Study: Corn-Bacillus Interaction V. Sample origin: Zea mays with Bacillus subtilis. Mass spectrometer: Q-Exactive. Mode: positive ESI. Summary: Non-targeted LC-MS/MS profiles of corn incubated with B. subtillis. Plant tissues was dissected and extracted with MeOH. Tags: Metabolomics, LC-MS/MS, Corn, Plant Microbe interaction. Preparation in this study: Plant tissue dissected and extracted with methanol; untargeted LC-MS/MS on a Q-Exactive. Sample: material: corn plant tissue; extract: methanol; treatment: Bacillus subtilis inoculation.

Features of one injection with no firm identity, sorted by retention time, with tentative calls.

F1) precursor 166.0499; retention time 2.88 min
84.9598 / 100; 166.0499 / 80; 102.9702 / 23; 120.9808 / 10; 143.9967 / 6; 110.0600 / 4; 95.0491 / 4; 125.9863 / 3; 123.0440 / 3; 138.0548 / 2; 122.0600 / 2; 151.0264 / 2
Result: Likely calcium adduct ion: CaC2H12N3O3+. Confidence 0.59.

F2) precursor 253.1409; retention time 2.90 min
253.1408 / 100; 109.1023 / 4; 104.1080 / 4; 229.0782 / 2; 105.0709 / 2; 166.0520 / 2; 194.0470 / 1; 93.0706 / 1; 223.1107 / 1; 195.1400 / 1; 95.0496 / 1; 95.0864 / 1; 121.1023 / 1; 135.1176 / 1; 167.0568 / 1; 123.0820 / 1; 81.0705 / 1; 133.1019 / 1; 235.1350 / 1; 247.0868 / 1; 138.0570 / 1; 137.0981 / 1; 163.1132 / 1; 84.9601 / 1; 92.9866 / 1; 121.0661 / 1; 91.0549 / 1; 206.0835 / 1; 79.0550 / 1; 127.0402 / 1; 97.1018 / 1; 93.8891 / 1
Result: Best ion formula, uncertain: C12H22NaO4+.

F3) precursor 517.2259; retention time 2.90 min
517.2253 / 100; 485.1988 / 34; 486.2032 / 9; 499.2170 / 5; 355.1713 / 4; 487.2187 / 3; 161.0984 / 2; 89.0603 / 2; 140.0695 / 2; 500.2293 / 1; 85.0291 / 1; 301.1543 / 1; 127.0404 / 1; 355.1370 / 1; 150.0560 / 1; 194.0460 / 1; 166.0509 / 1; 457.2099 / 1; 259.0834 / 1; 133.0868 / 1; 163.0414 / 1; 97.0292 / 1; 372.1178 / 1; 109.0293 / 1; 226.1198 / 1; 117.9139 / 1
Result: Likely formula C22H38O12 ([M+Na]+, ion C22H38NaO12+). This scan alone may not settle the call. Confidence 0.71.
Annotated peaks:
89.0603: C4H9O2+
355.1713: C16H28NaO7+
485.1988: C21H34NaO11+ (loss of CH4O)
499.2170: C22H36NaO11+ (loss of H2O)
517.2253: C22H38NaO12+ precursor

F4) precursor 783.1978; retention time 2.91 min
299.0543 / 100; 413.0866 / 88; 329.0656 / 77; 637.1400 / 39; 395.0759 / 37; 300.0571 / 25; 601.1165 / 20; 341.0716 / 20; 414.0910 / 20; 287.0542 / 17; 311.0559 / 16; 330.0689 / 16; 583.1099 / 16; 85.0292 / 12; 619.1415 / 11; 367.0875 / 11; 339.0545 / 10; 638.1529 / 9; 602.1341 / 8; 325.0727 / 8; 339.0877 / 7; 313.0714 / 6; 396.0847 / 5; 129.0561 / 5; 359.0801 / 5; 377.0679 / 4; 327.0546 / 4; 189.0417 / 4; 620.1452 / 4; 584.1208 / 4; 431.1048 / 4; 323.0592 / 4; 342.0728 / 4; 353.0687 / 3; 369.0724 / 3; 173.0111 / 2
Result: Likely formula C34H38O21 ([M+H]+, ion C34H39O21+). Confidence 0.87.
Annotated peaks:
85.0292: C4H5O2+
287.0542: C15H11O6+
299.0543: C16H11O6+
311.0559: C17H11O6+
313.0714: C17H13O6+
325.0727: C18H13O6+
327.0546: C10H15O12+
329.0656: C17H13O7+
339.0545: C11H15O12+
339.0877: C19H15O6+
341.0716: C11H17O12+
359.0801: C11H19O13+
367.0875: C13H19O12+
377.0679: C21H13O7+
395.0759: C21H15O8+
413.0866: C21H17O9+
601.1165: C28H25O15+
619.1415: C32H27O13+
637.1400: C28H29O17+

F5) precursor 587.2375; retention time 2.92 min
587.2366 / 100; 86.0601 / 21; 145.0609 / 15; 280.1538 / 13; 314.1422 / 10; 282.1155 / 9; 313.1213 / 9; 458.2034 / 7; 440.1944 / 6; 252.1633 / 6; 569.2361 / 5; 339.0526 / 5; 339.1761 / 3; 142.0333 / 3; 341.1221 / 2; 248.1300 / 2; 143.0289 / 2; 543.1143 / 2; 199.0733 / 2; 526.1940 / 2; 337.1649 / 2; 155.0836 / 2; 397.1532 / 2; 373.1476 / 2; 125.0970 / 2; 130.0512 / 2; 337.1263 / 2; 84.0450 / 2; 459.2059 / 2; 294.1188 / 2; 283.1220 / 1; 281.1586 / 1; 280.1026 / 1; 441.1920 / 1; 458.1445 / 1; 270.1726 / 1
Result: By mass alone: 125.0970 C8H13O+, 86.0601 C4H8NO+, 84.0450 C4H6NO+. Formula: undetermined. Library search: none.

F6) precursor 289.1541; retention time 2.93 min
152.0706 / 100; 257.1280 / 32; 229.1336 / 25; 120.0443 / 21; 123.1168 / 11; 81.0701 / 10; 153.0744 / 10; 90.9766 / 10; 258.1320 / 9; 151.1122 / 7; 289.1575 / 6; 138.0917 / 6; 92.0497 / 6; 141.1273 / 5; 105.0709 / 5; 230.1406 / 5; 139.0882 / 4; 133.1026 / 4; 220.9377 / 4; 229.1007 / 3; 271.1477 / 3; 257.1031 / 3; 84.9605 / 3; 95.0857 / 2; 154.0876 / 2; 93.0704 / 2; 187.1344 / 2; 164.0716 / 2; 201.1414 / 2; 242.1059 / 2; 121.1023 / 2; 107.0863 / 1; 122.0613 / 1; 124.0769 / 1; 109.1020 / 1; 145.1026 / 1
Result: Neutral losses: CH4O to 257.1280, C2H4O2 to 229.1336. By mass alone: 151.1122 C10H15O+, 138.0917 C8H12NO+, 123.1168 C9H15+, 92.0497 C6H6N+, 81.0701 C6H9+. Tentative formulas, best first: C16H21N2O3+ 0.42. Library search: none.

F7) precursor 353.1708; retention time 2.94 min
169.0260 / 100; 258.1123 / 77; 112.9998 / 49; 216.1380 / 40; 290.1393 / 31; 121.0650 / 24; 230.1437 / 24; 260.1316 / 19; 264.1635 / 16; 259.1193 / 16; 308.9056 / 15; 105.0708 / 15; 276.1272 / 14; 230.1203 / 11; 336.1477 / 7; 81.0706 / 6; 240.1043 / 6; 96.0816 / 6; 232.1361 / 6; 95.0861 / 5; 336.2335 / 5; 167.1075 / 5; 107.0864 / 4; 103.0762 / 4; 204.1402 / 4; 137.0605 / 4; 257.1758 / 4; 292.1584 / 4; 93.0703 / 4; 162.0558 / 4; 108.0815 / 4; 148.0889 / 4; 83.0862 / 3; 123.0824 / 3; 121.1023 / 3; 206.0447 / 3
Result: Best ion formula, uncertain: C17H25N2O6+.

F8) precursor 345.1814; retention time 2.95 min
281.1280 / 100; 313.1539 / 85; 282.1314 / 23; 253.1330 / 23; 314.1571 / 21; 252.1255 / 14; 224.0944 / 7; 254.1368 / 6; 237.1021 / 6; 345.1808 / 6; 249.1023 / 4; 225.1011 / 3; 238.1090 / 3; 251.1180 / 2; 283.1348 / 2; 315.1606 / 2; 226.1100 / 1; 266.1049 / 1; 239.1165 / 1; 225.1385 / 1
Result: Likely formula C19H24N2O4 ([M+H]+, ion C19H25N2O4+). Confidence 0.86.
Annotated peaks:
252.1255: C16H16N2O+•
253.1330: C16H17N2O+ (loss of C3H8O3)
281.1280: C17H17N2O2+ (loss of C2H8O2)
313.1539: C18H21N2O3+ (loss of CH4O)
345.1808: C19H25N2O4+ precursor
